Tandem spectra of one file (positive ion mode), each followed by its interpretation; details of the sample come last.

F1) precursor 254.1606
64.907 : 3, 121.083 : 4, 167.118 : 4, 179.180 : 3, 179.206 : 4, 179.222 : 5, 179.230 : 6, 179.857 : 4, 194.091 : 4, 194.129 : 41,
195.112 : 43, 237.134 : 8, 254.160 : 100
[M+H]+ of C11H19N5O2; a weak lead is Verpacamide A, NC(N)=NCCCC1NC(=O)C2CCCN2C1=O or something close to it. Likely class: Carboxylic acids and derivatives. RT 188 s.
Annotated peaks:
167.118 C9H15N2O+ (C2H5N3O lost)
194.091 C9H12N3O2+ (C2H8N2 lost)
194.129 C10H16N3O+ (CH4N2O lost)
195.112 C10H15N2O2+ (CH5N3 lost)
237.134 C11H17N4O2+ (NH3 lost)
254.160 precursor
Ranked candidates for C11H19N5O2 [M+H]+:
Verpacamide A, NC(N)=NCCCC1NC(=O)C2CCCN2C1=O (56%)
something else (44%)

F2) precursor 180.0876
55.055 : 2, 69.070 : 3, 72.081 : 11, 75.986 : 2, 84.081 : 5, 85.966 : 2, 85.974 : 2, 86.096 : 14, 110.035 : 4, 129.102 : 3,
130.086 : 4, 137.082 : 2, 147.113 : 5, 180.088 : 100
Best ion formula, uncertain: C7H10N5O+. The call may need more than this one scan. RT 188 s.

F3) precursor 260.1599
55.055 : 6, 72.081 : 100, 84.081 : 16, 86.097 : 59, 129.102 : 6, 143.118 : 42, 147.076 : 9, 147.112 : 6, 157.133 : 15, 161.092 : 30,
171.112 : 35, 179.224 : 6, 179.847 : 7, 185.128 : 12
[M+H]+ of C11H21N3O4; a weak lead is Val-Ala-Ala, CC(NC(=O)C(C)NC(=O)C(N)C(C)C)C(=O)O or something close to it. Likely class: Polypeptides. RT 192 s.
Annotated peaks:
55.055 C4H7+
72.081 C4H10N+
84.081 C5H10N+
86.097 C5H12N+
129.102 C6H13N2O+
143.118 C7H15N2O+
147.076 C5H11N2O3+
147.112 C6H15N2O2+
157.133 C8H17N2O+
161.092 C6H13N2O3+ (C5H9NO lost)
171.112 C8H15N2O2+ (C3H7NO2 lost)
185.128 C9H17N2O2+ (C2H5NO2 lost)
Ranked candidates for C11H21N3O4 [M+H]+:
Val-Ala-Ala, CC(NC(=O)C(C)NC(=O)C(N)C(C)C)C(=O)O (67%)
something else (33%)

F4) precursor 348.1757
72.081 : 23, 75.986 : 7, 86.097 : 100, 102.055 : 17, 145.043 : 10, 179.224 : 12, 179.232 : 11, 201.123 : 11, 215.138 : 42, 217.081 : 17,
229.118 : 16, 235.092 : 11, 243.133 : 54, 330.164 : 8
[M+H]+ of C14H25N3O7; a weak lead is Ile-Glu-Ser, CCC(C)C(N)C(=O)NC(CCC(=O)O)C(=O)NC(CO)C(=O)O or something close to it. RT 197 s.
Annotated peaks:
72.081 C4H10N+
86.097 C5H12N+
102.055 C4H8NO2+
201.123 C9H17N2O3+
215.138 C10H19N2O3+
217.081 C8H13N2O5+
229.118 C10H17N2O4+
235.092 C8H15N2O6+
243.133 C11H19N2O4+
Ranked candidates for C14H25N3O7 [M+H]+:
Ile-Glu-Ser, CCC(C)C(N)C(=O)NC(CCC(=O)O)C(=O)NC(CO)C(=O)O (54%)
Leu-Glu-Ser, CC(C)CC(N)C(=O)NC(CCC(=O)O)C(=O)NC(CO)C(=O)O (5%)
something else (41%)

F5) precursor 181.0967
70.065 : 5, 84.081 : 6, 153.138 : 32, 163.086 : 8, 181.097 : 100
Best ion formula, uncertain: C9H13N2O2+. RT 200 s.

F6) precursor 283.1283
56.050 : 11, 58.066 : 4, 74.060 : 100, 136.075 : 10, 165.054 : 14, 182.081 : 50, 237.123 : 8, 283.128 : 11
Likely Thr-Tyr, CC(O)C(N)C(=O)NC(Cc1ccc(O)cc1)C(=O)O or a close isomer (C13H18N2O5, [M+H]+). Likely class: Carboxylic acids and derivatives. RT 201 s.
Annotated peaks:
56.050 C3H6N+
58.066 C3H8N+
74.060 C3H8NO+
136.075 C8H10NO+
165.054 C9H9O3+
182.081 C9H12NO3+
237.123 C12H17N2O3+ (CH2O2 lost)
283.128 precursor
Ranked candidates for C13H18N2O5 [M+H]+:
Thr-Tyr, CC(O)C(N)C(=O)NC(Cc1ccc(O)cc1)C(=O)O (75%)
something else (25%)

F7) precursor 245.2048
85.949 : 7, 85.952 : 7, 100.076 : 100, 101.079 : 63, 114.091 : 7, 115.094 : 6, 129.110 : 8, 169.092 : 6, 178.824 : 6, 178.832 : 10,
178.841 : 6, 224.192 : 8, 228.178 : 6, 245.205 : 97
Likely formula C12H25N3O2 ([M+H]+, ion C12H26N3O2+). What was isolated is the M+1 isotope of that ion. RT 209 s.

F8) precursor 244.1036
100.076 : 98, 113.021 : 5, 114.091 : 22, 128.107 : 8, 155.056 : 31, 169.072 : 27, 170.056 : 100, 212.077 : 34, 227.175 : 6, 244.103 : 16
Precursor loses CH4O to 212.077, C2H5NO2 to 169.072. By mass alone: 170.056 C6H8N3O3+, 169.072 C6H9N4O2+, 128.107 C7H14NO+, 114.091 C6H12NO+, 100.076 C5H10NO+. RT 212 s.

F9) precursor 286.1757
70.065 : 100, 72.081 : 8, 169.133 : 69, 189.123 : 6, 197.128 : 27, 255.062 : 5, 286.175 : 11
[M+H]+ of C13H23N3O4; a weak lead is Pro-Val-Ala, CC(NC(=O)C(NC(=O)C1CCCN1)C(C)C)C(=O)O or something close to it. Likely class: Carboxylic acids and derivatives. RT 214 s.
Annotated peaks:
70.065 C4H8N+
72.081 C4H10N+
169.133 C9H17N2O+
189.123 C8H17N2O3+ (C5H7NO lost)
197.128 C10H17N2O2+ (C3H7NO2 lost)
286.175 precursor
Ranked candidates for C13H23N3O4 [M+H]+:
Pro-Val-Ala, CC(NC(=O)C(NC(=O)C1CCCN1)C(C)C)C(=O)O (69%)
something else (31%)

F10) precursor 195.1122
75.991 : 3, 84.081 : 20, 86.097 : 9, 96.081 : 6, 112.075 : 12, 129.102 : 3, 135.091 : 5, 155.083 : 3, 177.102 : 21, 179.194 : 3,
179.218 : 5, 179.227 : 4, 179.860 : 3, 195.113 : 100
Likely formula C10H14N2O2 ([M+H]+, ion C10H15N2O2+). RT 218 s.
Annotated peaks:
84.081 C5H10N+
86.097 C5H12N+
96.081 C6H10N+ (C4H5NO2 lost)
112.075 C6H10NO+ (C4H5NO lost)
129.102 C6H13N2O+ (C4H2O lost)
135.091 C8H11N2+ (C2H4O2 lost)
177.102 C10H13N2O+ (H2O lost)
195.113 precursor

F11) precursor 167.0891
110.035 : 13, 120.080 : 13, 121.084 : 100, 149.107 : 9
Precursor loses CH2O2 to 121.084. RT 219 s.

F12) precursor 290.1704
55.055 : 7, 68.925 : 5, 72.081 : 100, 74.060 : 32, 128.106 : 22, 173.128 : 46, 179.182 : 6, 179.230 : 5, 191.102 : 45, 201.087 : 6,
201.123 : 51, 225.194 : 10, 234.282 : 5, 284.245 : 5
[M+H]+ of C12H23N3O5; a weak lead is Val-Thr-Ala, CC(NC(=O)C(NC(=O)C(N)C(C)C)C(C)O)C(=O)O or something close to it. RT 228 s.
Annotated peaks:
55.055 C4H7+
72.081 C4H10N+
74.060 C3H8NO+
128.106 C7H14NO+
173.128 C8H17N2O2+
191.102 C7H15N2O4+ (C5H9NO lost)
201.087 C8H13N2O4+ (C4H11NO lost)
201.123 C9H17N2O3+ (C3H7NO2 lost)
Ranked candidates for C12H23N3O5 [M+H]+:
Val-Thr-Ala, CC(NC(=O)C(NC(=O)C(N)C(C)C)C(C)O)C(=O)O (41%)
something else (59%)

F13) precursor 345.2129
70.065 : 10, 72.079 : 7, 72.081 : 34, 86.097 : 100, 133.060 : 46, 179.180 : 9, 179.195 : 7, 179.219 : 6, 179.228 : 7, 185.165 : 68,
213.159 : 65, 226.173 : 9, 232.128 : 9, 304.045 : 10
Best ion formula, uncertain: C15H29N4O5+. RT 230 s.
Annotated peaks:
70.065 C4H8N+
72.081 C4H10N+
86.097 C5H12N+
133.060 C4H9N2O3+
185.165 C10H21N2O+
213.159 C11H21N2O2+
232.128 C9H18N3O4+
Ranked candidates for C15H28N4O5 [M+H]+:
Leu-Val-Asn, CC(C)CC(N)C(=O)NC(C(=O)NC(CC(N)=O)C(=O)O)C(C)C (31%)
Val-Ile-Asn, CCC(C)C(NC(=O)C(N)C(C)C)C(=O)NC(CC(N)=O)C(=O)O (5%)
something else (64%)

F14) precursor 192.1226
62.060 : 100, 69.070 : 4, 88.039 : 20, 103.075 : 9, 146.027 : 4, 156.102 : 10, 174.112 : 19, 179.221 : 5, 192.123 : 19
[M+H]+ of C8H17NO4; best candidate, uncertain: 2,4-dihydroxy-N-(2-hydroxyethyl)-3,3-dimethylbutanamide, CC(C)(CO)C(O)C(=O)NCCO. Likely class: Organonitrogen compounds. RT 238 s.
Annotated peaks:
62.060 C2H8NO+
69.070 C5H9+
88.039 C3H6NO2+
103.075 C5H11O2+ (C3H7NO2 lost)
156.102 C8H14NO2+ (2 H2O lost)
174.112 C8H16NO3+ (H2O lost)
192.123 precursor
Ranked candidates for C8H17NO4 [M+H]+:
2,4-dihydroxy-N-(2-hydroxyethyl)-3,3-dimethylbutanamide, CC(C)(CO)C(O)C(=O)NCCO (55%)
something else (45%)

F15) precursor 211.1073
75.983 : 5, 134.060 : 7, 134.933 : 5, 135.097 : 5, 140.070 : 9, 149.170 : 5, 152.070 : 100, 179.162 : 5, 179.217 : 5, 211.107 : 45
[M+H]+ of C10H14N2O3; best candidate, uncertain: CC(=O)NCc1c(CO)cnc(C)c1O. Likely class: Pyridines and derivatives. RT 238 s.
Annotated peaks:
134.060 C8H8NO+ (C2H7NO2 lost)
140.070 C7H10NO2+ (C3H5NO lost)
152.070 C8H10NO2+ (C2H5NO lost)
211.107 precursor
Ranked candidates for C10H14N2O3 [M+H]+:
CC(=O)NCc1c(CO)cnc(C)c1O (61%)
CC(=O)NCc1c(C)cc(C)n(O)c1=O (4%)
CC(=O)OCc1cnc(C)c(O)c1CN (4%)
something else (31%)

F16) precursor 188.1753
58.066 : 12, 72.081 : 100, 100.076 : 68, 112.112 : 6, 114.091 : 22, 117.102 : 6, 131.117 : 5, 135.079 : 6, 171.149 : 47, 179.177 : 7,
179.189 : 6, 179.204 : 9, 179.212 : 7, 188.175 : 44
Likely N8-Acetylspermidine, CC(=O)NCCCCNCCCN or a close isomer (C9H21N3O, [M+H]+). Likely class: Carboximidic acids and derivatives. RT 246 s.
Annotated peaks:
58.066 C3H8N+
72.081 C4H10N+
100.076 C5H10NO+ (C4H12N2 lost)
112.112 C7H14N+ (C2H8N2O lost)
114.091 C6H12NO+ (C3H10N2 lost)
117.102 C5H13N2O+ (C4H9N lost)
131.117 C6H15N2O+ (C3H7N lost)
171.149 C9H19N2O+ (NH3 lost)
188.175 precursor
Ranked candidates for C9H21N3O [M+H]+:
N1-Acetylspermidine, CC(=O)NCCCNCCCCN (30%)
N8-Acetylspermidine, CC(=O)NCCCCNCCCN (6%)
something else (64%)

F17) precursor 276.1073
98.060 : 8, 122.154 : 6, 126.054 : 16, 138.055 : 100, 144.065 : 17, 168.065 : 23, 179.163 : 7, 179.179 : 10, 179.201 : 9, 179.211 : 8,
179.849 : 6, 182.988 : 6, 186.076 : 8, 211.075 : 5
Precursor loses C5H8O4 to 144.065. Candidate ion formulas, none certain: C11H18NO7+, score 0.82. Under C11H18NO7+: peaks explained: 186.076 C8H12NO4+, 168.065 C8H10NO3+, 144.065 C6H10NO3+, 138.055 C7H8NO2+, 126.054 C6H8NO2+, 98.060 C5H8NO+. RT 247 s.

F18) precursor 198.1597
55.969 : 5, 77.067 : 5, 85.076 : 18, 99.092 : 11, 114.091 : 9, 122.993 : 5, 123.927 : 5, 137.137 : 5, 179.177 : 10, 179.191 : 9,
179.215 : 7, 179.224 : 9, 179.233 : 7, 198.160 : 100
The ion is C10H20N3O+. Another ion of the same compound would help confirm this. RT 251 s.

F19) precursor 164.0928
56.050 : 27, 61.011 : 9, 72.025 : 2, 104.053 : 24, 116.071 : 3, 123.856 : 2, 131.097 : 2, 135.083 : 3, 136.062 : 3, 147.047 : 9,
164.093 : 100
By mass alone: 136.062 C5H6N5+, 116.071 C5H10NO2+. RT 252 s.

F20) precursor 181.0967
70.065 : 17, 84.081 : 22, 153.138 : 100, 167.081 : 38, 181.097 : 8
The ion is C9H13N2O2+. RT 254 s.

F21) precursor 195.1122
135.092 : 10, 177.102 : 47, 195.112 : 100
Likely formula C10H14N2O2 ([M+H]+, ion C10H15N2O2+). A better scan would help confirm this. RT 256 s.
Annotated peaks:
135.092 C8H11N2+ (C2H4O2 lost)
177.102 C10H13N2O+ (H2O lost)
195.112 precursor
Ranked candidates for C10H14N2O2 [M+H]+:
3-(4,5,6,7-tetrahydro-1H-indazol-3-yl)propanoic acid, O=C(O)CCc1n[nH]c2c1CCCC2 (18%)
something else (82%)

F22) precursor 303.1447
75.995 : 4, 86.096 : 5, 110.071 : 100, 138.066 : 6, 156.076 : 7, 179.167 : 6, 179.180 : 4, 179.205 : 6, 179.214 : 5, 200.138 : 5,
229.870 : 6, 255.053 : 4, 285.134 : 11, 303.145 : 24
Likely formula C15H18N4O3 ([M+H]+, ion C15H19N4O3+). Likely class: Carboxylic acids and derivatives. A better scan would help confirm this. RT 259 s.
Annotated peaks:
86.096 C5H12N+
110.071 C5H8N3+
138.066 C6H8N3O+
156.076 C6H10N3O2+
285.134 C15H17N4O2+ (H2O lost)
303.145 precursor
Ranked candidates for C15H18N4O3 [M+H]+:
Histidinyl-Phenylalanine, NC(Cc1cnc[nH]1)C(=O)NC(Cc1ccccc1)C(=O)O (17%)
Phe-his, NC(Cc1ccccc1)C(=O)NC(Cc1cnc[nH]1)C(=O)O (4%)
something else (79%)

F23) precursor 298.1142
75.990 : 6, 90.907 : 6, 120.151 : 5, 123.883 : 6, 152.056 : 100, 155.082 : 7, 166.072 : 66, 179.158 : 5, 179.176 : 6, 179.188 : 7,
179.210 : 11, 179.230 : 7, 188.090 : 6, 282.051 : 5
Best ion formula, uncertain: C11H16N5O5+. RT 263 s.
Annotated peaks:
152.056 C5H6N5O+
155.082 C7H11N2O2+
166.072 C6H8N5O+

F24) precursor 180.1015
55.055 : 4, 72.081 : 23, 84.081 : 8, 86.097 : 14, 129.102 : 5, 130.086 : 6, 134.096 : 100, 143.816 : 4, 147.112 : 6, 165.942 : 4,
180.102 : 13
Likely N-Methylphenylalanine, CNC(Cc1ccccc1)C(=O)O (C10H13NO2, [M+H]+). RT 263 s.
Annotated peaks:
55.055 C4H7+
72.081 C4H10N+
84.081 C5H10N+ (C5H4O2 lost)
130.086 C6H12NO2+ (C4H2 lost)
134.096 C9H12N+ (CH2O2 lost)
180.102 precursor
Ranked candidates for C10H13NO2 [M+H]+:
N-Methylphenylalanine, CNC(Cc1ccccc1)C(=O)O (78%)
something else (22%)

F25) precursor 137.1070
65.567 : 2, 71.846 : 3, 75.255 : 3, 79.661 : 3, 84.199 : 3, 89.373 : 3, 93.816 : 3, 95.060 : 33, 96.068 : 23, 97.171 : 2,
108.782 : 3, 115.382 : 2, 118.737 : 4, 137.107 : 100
Likely formula C8H12N2 ([M+H]+, ion C8H13N2+). RT 263 s.
Annotated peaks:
95.060 C5H7N2+ (C3H6 lost)
137.107 precursor

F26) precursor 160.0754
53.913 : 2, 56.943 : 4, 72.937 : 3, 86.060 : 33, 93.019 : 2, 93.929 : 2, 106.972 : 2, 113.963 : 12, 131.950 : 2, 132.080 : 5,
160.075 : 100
Likely formula C10H9NO ([M+H]+, ion C10H10NO+). RT 264 s.

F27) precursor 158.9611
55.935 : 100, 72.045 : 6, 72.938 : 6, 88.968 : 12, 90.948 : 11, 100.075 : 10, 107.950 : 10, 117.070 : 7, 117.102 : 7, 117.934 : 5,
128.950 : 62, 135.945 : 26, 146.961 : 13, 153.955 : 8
Reads as inorganic or metal-containing ion. RT 265 s.

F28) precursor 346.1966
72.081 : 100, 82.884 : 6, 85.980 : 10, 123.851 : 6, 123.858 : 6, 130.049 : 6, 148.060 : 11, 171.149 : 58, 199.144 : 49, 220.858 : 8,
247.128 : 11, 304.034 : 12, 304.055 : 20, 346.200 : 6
[M+H]+ of C15H27N3O6; a weak lead is Val-Val-Glu, CC(C)C(N)C(=O)NC(C(=O)NC(CCC(=O)O)C(=O)O)C(C)C or something close to it. Likely class: Polypeptides. RT 278 s.
Annotated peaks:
72.081 C4H10N+
130.049 C5H8NO3+
148.060 C5H10NO4+
171.149 C9H19N2O+
199.144 C10H19N2O2+
247.128 C10H19N2O5+ (C5H9NO lost)
346.200 precursor
Ranked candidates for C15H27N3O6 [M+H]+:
Val-Val-Glu, CC(C)C(N)C(=O)NC(C(=O)NC(CCC(=O)O)C(=O)O)C(C)C (63%)
something else (37%)

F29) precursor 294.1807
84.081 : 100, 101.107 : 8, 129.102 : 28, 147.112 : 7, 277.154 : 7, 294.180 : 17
[M+H]+ of C15H23N3O3; a weak lead is Lysylphenylalanine, NCCCCC(N)C(=O)NC(Cc1ccccc1)C(=O)O or something close to it. Likely class: Carboxylic acids and derivatives. RT 279 s.
Annotated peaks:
84.081 C5H10N+
101.107 C5H13N2+
129.102 C6H13N2O+
147.112 C6H15N2O2+
277.154 C15H21N2O3+ (NH3 lost)
294.180 precursor
Ranked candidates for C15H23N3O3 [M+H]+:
Lysylphenylalanine, NCCCCC(N)C(=O)NC(Cc1ccccc1)C(=O)O (58%)
phenylalanyllysine, NCCCCC(NC(=O)C(N)Cc1ccccc1)C(=O)O (6%)
something else (36%)

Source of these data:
Method: positive ionization, MS/MS, C18 HPLC-HRMS
Run type: pooled QC
Title: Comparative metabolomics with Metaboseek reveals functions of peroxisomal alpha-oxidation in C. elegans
